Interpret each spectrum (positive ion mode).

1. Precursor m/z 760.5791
strong (>30%): 439.375 [C27H51O4+] 465.391 [C29H53O4+] 521.453 [C33H61O4+] 738.656 760.579 [C42H83NO8P+ precursor]
medium (5-30%): 184.073 [C5H15NO4P+] 467.405 493.419 549.483 551.501 [C35H67O4+] 577.516 [C37H69O4+]
weak (<5%): 495.437
Assignment: Best ion formula, uncertain: C42H83NO8P+. A better scan would help confirm this. RT 576 s.

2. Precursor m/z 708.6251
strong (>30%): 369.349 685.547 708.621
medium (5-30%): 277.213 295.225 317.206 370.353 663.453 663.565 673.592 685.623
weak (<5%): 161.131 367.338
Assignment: C47H82NO3+; most likely C47H78O3 as [M+NH4]+. No structure assigned. RT 572 s.

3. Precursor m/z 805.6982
strong (>30%): 467.405 491.407 575.500 764.669 [C46H88N2O6+•] 776.672 [C48H90NO6+] 805.696 [C49H93N2O6+ precursor]
medium (5-30%): 59.063 465.392 493.420 [C26H57N2O6+] 519.437 547.470 549.482 [C30H65N2O6+] 577.512 [C32H69N2O6+] 603.530 [C34H71N2O6+] 758.730 776.725
weak (<5%): 264.267 [C18H34N+] 479.404 [C25H55N2O6+] 503.407 521.454 758.567
Assignment: Best ion formula, uncertain: C49H93N2O6+. Another ion of the same compound would help confirm this. RT 578 s.

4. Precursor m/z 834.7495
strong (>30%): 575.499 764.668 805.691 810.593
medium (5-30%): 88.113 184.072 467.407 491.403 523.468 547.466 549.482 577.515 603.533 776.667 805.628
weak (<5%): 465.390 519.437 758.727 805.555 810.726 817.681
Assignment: Ion formula C52H100NO6+; adduct and structure open. Much of the strong signal is not assigned to this ion. RT 578 s.

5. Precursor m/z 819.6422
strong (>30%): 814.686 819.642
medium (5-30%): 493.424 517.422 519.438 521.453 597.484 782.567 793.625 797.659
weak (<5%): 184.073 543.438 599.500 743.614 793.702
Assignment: Best ion formula, uncertain: C51H88NaO6+. Another ion of the same compound would help confirm this. RT 574 s.

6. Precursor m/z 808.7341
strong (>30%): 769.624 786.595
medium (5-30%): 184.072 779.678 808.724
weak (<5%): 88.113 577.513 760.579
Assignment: Best ion formula, uncertain: C50H98NO6+. A better scan would help confirm this. Much of the strong signal is not assigned to this ion. RT 576 s.

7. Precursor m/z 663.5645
strong (>30%): 295.224 369.350 [C27H45+]
medium (5-30%): 135.117 [C10H15+] 147.116 [C11H15+] 161.130 179.142 [C12H19O+] 277.215 [C18H29O2+] 663.566 [C45H75O3+ precursor]
weak (<5%): 149.129 175.150
Assignment: C45H75O3+; most likely C45H74O3 as [M+H]+. No structure assigned. RT 572 s.
Ranked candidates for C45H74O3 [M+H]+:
  CCCCCc1oc(CCCCCCC(=O)OC2CCC3(C)C(=CCC4C3CCC3(C)C(C(C)CCCC(C)C)CCC43)C2)c(C)c1C 14%
  something else 86%

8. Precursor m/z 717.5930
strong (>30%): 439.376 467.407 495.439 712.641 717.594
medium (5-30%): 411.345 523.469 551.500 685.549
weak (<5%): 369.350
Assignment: Best ion formula, uncertain: C43H82NaO6+. RT 573 s.

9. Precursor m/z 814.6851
strong (>30%): 814.686 [C51H92NO6+ precursor]
medium (5-30%): 517.423 [C33H57O4+] 519.438 [C33H59O4+] 597.483 [C39H65O4+] 743.610 [C46H81NO6+•] 782.563 793.627 793.700 797.661 [C51H89O6+]
weak (<5%): 184.073 [C9H12O4+•] 261.220 [C18H29O+] 467.409 493.421 [C31H57O4+] 495.434 515.406 [C33H55O4+] 521.452 541.422 [C35H57O4+] 543.437 [C35H59O4+] 545.450 547.470 [C35H63O4+] 549.486 569.451 571.465 573.483 575.502 [C37H67O4+] 599.499 [C39H67O4+] 601.513 603.528 625.514 717.595 750.670 [C50H88NO3+] 753.664 768.595 768.679 779.651 [C51H87O5+] 782.717
Assignment: Best ion formula, uncertain: C51H92NO6+. RT 574 s.

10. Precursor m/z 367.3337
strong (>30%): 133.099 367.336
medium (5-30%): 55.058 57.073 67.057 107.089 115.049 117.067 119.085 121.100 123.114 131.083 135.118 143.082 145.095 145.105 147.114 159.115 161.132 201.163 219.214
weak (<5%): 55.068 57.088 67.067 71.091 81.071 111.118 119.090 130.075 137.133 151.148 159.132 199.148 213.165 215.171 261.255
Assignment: Ion formula C27H43+; adduct and structure open. RT 564 s.

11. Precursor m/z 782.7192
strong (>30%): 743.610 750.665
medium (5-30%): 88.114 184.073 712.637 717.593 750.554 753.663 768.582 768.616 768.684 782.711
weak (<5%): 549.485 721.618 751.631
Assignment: Ion formula C48H96NO6+; adduct and structure open. Much of the strong signal is not assigned to this ion. RT 574 s.

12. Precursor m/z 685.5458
strong (>30%): 369.349 685.547 [C45H74NaO3+ precursor]
medium (5-30%): 277.215 295.225 663.562
weak (<5%): 147.117 161.131 [C12H17+] 233.227 243.211 [C18H27+] 317.209 663.460
Assignment: C45H74NaO3+; most likely C45H74O3 as [M+Na]+. No structure assigned. RT 572 s.

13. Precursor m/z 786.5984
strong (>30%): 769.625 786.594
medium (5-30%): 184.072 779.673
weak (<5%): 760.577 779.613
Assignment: Best ion formula, uncertain: C44H85NO8P+. RT 576 s.

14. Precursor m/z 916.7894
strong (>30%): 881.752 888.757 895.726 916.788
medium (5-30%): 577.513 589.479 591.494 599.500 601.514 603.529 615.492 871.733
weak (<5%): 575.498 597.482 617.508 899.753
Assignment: Best ion formula, uncertain: C57H106NO7+. RT 566 s.

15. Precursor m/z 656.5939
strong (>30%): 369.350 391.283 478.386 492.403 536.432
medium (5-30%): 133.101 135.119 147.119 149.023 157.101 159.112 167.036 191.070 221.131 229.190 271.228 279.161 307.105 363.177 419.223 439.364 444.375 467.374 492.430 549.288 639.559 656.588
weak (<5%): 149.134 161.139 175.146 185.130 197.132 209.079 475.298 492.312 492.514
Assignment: Best ion formula, uncertain: C43H78NO3+. A better scan would help confirm this. Much of the strong signal is not assigned to this ion. RT 576 s.

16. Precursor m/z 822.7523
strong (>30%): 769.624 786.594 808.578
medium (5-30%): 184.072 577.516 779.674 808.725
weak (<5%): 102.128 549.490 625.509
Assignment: Best ion formula, uncertain: C51H100NO6+. A better scan would help confirm this. Much of the strong signal is not assigned to this ion. RT 577 s.

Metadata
Sample: run type: pooled QC
Dataset: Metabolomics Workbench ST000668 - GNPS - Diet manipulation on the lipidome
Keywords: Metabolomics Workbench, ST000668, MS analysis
